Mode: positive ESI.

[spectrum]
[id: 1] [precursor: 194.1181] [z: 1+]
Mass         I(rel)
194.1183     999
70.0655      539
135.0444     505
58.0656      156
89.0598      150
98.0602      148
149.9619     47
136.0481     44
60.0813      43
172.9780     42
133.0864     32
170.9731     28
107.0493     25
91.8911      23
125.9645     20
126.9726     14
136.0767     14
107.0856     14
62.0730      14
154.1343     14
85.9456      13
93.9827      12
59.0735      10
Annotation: Ion C11H16NO2+, likely [M+H]+ of C11H15NO2; structure open. tR 2.6 min.
Peak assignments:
194.1183 C11H16NO2+ (precursor)
135.0444 C8H7O2+
107.0493 C7H7O+
98.0602 C5H8NO+
70.0655 C4H8N+
60.0813 C3H10N+
58.0656 C3H8N+

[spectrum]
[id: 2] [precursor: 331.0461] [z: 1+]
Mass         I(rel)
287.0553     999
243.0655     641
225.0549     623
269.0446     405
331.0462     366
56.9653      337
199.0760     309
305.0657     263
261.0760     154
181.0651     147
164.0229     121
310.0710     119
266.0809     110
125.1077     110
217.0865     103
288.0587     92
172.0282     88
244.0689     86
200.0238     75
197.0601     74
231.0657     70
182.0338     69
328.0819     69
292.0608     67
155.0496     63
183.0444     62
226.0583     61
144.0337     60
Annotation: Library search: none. Candidate ion formulas, none certain: C16H11O8+ (score 0.57, explains 52%). Under C16H11O8+: main product ions: 287.0553 C15H11O6+, 269.0446 C15H9O5+, 243.0655 C14H11O4+, 231.0657 C13H11O4+, 225.0549 C14H9O3+, 199.0760 C13H11O2+, 197.0601 C13H9O2+, 183.0444 C12H7O2+, 181.0651 C13H9O+, 155.0496 C11H7O+. Mass differences fit CO2 to 287.0553. tR 2.6 min.

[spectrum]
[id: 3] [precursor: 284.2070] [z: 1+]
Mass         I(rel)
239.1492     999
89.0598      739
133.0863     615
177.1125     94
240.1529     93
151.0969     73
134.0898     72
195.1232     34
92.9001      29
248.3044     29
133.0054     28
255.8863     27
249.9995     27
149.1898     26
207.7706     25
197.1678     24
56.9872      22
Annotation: [M+NH4]+ of C12H26O6; best candidate, uncertain: 3,6,9,12,15-Pentaoxaheptadecan-1-ol, CCOCCOCCOCCOCCOCCO. Class: Organooxygen compounds. tR 2.7 min.
Chance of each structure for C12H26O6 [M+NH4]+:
3,6,9,12,15-Pentaoxaheptadecan-1-ol, CCOCCOCCOCCOCCOCCO (0.54)
something else (0.46)
Peak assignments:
239.1492 C10H23O6+
151.0969 C6H15O4+
133.0863 C6H13O3+
89.0598 C4H9O2+

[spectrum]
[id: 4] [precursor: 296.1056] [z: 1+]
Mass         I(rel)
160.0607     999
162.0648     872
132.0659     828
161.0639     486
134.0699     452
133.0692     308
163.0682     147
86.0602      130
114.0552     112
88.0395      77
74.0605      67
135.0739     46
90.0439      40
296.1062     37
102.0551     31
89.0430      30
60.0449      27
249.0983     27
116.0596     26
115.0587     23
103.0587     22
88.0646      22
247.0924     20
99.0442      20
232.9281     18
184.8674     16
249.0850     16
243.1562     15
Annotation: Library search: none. No confident formula. Small ions: 132.0659 C5H10NO3+, 114.0552 C5H8NO2+, 88.0395 C3H6NO2+, 86.0602 C4H8NO+, 74.0605 C3H8NO+. tR 2.7 min.

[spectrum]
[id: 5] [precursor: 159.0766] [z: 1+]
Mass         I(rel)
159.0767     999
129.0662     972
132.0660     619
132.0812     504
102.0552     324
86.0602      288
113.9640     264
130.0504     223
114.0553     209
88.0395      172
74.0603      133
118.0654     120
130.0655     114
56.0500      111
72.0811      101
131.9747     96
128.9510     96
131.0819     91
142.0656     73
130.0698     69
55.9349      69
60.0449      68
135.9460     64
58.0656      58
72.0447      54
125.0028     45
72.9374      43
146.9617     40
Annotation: Tentative composition C6H11N2O3+. tR 2.7 min.
Peak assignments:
159.0767 C6H11N2O3+ (precursor)
132.0660 C5H10NO3+
131.0819 C5H11N2O2+
130.0504 C5H8NO3+
129.0662 C5H9N2O2+
114.0553 C5H8NO2+
102.0552 C4H8NO2+
88.0395 C3H6NO2+
86.0602 C4H8NO+
74.0603 C3H8NO+
72.0811 C4H10N+
72.0447 C3H6NO+
60.0449 C2H6NO+
58.0656 C3H8N+
56.0500 C3H6N+

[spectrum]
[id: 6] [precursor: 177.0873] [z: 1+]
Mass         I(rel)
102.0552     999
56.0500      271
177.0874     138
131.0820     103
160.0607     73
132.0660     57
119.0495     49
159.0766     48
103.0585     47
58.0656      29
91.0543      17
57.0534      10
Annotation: [M+H]+ of C6H12N2O4, probably Ethylenediaminediacetic acid, O=C(O)CNCCNCC(=O)O. Class: Carboxylic acids and derivatives. tR 2.7 min.
Chance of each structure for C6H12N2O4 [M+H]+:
Ethylenediaminediacetic acid, O=C(O)CNCCNCC(=O)O (0.72)
2-[2-aminoethyl(carboxymethyl)amino]acetic acid, NCCN(CC(=O)O)CC(=O)O (0.11)
something else (0.17)
Peak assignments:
177.0874 C6H13N2O4+ (precursor)
160.0607 C6H10NO4+
159.0766 C6H11N2O3+
132.0660 C5H10NO3+
131.0820 C5H11N2O2+
102.0552 C4H8NO2+ (*CCNCC(=O)O)
56.0500 C3H6N+

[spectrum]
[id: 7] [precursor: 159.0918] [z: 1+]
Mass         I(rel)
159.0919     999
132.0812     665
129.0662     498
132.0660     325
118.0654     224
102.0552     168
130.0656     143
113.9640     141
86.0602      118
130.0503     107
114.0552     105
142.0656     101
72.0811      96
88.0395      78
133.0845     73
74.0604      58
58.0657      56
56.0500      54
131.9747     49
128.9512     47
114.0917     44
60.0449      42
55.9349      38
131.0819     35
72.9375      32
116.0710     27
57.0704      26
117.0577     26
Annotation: Ion formula C10H11N2+; adduct and structure open. tR 2.7 min.

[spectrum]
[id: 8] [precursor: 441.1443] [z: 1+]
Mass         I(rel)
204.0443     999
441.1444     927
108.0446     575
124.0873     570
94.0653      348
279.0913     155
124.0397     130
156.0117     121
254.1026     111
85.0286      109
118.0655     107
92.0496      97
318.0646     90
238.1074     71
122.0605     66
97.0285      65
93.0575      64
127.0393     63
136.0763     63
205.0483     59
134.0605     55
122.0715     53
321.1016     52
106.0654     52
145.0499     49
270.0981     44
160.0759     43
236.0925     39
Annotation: [M+H]+ of C18H24N4O7S, probably Cc1cc(C)nc(NS(=O)(=O)c2ccc(NC3OC(CO)C(O)C(O)C3O)cc2)n1. Class: Benzene and substituted derivatives. tR 2.8 min.
Chance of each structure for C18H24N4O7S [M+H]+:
Cc1cc(C)nc(NS(=O)(=O)c2ccc(NC3OC(CO)C(O)C(O)C3O)cc2)n1 (0.72)
something else (0.28)
Peak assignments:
441.1444 C18H25N4O7S+ (precursor)
318.0646 C12H16NO7S+ (*S(=O)(=O)c1ccc(NC2OC(CO)C(O)C(O)C2O)cc1)
279.0913 C12H15N4O2S+ (*Nc1ccc(S(=O)(=O)Nc2nc(C)cc(C)n2)cc1)
270.0981 C12H16NO6+
254.1026 C12H16NO5+ (*c1ccc(NC2OC(CO)C(O)C(O)C2O)cc1)
238.1074 C12H16NO4+
160.0759 C10H10NO+
156.0117 C6H6NO2S+
145.0499 C6H9O4+
136.0763 C8H10NO+
134.0605 C8H8NO+
127.0393 C6H7O3+
124.0873 C6H10N3+ (*Nc1nc(C)cc(C)n1)
124.0397 C6H6NO2+
122.0715 C6H8N3+ (*Nc1nc(C)cc(C)n1)
122.0605 C7H8NO+
118.0655 C8H8N+
108.0446 C6H6NO+
106.0654 C7H8N+
97.0285 C5H5O2+
94.0653 C6H8N+
92.0496 C6H6N+
85.0286 C4H5O2+

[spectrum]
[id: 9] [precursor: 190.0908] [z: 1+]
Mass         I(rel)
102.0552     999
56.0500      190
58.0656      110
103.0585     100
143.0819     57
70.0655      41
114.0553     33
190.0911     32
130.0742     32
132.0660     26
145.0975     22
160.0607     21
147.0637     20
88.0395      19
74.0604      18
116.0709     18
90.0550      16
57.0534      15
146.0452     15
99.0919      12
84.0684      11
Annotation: [M+H]+ of C7H12N2O4; best candidate, uncertain: 2-[3-(carboxymethyl)imidazolidin-1-yl]acetic acid, O=C(O)CN1CCN(CC(=O)O)C1. Class: Carboxylic acids and derivatives. What was isolated is the M+1 isotope of that ion. tR 2.8 min.

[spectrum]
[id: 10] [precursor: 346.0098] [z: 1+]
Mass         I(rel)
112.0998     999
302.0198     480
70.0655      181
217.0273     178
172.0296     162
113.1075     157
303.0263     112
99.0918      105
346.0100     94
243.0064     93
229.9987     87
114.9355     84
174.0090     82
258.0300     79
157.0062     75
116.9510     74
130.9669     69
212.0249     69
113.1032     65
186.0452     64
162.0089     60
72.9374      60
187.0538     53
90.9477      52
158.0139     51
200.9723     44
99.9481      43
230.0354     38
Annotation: Probably not a sample metabolite as such: iron adduct ion, FeC10H14N2O8+. This scan alone may not settle the call. tR 2.8 min.

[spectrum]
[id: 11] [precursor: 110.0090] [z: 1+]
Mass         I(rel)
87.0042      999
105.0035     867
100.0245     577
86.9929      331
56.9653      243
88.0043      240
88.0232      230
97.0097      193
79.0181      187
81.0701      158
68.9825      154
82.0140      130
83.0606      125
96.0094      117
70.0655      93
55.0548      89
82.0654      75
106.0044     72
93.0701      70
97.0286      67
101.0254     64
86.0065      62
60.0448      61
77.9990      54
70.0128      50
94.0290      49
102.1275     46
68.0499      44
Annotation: Probably not a sample metabolite as such: magnesium adduct ion, MgC3H4NO2+. tR 2.9 min.

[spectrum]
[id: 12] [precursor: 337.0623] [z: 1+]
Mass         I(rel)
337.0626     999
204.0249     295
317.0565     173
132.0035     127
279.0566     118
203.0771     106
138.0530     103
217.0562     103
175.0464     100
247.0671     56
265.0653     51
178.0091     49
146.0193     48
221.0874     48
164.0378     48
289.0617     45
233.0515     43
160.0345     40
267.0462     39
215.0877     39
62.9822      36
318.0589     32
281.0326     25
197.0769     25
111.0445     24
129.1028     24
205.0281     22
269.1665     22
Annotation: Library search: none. No confident formula. Mass differences fit HF to 317.0565. Small ions: 129.1028 C6H13N2O+, 111.0445 C6H7O2+. tR 2.9 min.

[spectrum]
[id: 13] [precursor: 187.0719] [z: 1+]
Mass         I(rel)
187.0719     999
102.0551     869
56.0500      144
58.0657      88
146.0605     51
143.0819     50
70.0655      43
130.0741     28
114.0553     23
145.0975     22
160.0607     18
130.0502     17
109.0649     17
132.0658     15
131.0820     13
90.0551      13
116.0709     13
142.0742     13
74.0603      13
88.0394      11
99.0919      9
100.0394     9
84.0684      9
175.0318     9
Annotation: Tentative composition C7H11N2O4+. tR 2.9 min.
Chance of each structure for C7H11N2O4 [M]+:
O=C(O)C[N+]1(CC(=O)O)C=NCC1 (0.11)
something else (0.89)
Peak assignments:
187.0719 C7H11N2O4+ (precursor)
143.0819 C6H11N2O2+
102.0551 C4H8NO2+
70.0655 C4H8N+
58.0657 C3H8N+
56.0500 C3H6N+

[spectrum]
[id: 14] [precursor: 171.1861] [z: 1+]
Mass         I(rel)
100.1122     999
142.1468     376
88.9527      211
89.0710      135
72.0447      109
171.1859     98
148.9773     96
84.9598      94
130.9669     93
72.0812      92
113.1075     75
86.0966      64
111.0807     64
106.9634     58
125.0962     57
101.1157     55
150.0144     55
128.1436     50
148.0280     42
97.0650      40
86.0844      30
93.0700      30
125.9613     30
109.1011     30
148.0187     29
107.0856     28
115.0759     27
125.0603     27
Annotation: Ion C10H23N2+, likely [M+H]+ of C10H22N2; structure open. tR 2.9 min.
Chance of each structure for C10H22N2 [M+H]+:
N,N,N',N'-tetraethylethene-1,2-diamine, CCN(C=CN(CC)CC)CC (0.15)
something else (0.85)
Peak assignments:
171.1859 C10H23N2+ (precursor)
128.1436 C8H18N+
113.1075 C6H13N2+
100.1122 C6H14N+
86.0966 C5H12N+
72.0812 C4H10N+

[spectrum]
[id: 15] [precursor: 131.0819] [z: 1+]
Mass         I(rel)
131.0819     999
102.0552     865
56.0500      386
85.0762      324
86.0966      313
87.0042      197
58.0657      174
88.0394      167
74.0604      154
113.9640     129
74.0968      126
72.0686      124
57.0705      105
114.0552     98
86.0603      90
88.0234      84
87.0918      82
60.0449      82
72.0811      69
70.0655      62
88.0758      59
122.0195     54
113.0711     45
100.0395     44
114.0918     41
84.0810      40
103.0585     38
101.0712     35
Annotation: Ion C5H11N2O2+, likely [M+H]+ of C5H10N2O2; structure open. tR 2.9 min.
Chance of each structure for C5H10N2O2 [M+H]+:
2-imidazolidin-1-ylacetic acid, O=C(O)CN1CCNC1 (0.26)
something else (0.74)
Peak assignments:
131.0819 C5H11N2O2+ (precursor)
114.0552 C5H8NO2+
113.0711 C5H9N2O+
102.0552 C4H8NO2+
101.0712 C4H9N2O+
100.0395 C4H6NO2+
88.0758 C4H10NO+
88.0394 C3H6NO2+
87.0918 C4H11N2+
86.0603 C4H8NO+
85.0762 C4H9N2+
74.0604 C3H8NO+
72.0811 C4H10N+
70.0655 C4H8N+
60.0449 C2H6NO+
58.0657 C3H8N+
57.0705 C4H9+
56.0500 C3H6N+

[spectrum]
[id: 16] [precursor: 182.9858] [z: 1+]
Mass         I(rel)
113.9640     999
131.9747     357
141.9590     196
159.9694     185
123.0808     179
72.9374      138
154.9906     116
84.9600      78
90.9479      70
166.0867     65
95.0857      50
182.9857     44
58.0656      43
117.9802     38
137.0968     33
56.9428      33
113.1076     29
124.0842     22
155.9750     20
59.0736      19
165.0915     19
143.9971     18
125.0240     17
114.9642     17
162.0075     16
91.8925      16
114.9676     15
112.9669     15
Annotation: Reads as inorganic or metal-containing ion. tR 3.0 min.

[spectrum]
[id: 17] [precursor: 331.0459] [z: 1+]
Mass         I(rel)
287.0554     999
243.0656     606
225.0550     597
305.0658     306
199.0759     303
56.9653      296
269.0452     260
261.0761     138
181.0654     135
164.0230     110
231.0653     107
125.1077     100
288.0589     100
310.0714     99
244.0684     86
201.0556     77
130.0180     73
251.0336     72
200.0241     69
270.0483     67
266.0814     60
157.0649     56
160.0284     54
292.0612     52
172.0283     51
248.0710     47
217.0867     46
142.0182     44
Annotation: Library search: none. Candidate ion formulas, none certain: C16H11O8+ (score 0.76, explains 56%). Under C16H11O8+: fragments: 287.0554 C15H11O6+, 269.0452 C15H9O5+, 243.0656 C14H11O4+, 231.0653 C13H11O4+, 225.0550 C14H9O3+, 201.0556 C12H9O3+, 199.0759 C13H11O2+, 181.0654 C13H9O+. Mass differences fit CO2 to 287.0554. tR 3.0 min.

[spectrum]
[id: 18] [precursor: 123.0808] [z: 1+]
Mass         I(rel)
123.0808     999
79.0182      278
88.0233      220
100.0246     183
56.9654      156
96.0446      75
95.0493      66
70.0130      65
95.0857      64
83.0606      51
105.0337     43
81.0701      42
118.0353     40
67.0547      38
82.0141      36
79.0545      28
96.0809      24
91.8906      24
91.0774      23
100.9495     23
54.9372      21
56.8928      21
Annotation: Ion formula C8H11O+; adduct and structure open. May be an in-source fragment. tR 3.0 min.

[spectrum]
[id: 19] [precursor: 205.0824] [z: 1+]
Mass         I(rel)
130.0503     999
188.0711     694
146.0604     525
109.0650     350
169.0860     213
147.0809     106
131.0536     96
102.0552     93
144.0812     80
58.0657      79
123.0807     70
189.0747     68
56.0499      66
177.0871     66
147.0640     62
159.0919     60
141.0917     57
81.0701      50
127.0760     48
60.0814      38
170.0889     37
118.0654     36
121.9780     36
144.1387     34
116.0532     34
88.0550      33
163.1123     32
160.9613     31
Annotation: Tentative composition C7H13N2O5+. The call may need more than this one scan. Some main peaks are unassigned, so the spectrum may be mixed. tR 3.0 min.

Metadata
Species: Rattus norvegicus
Mass spectrometer: Q Exactive
Sex: female
Study: Nicotine Feeding Response Metabolomics
Tags: nicotine, untargetted metabolomics
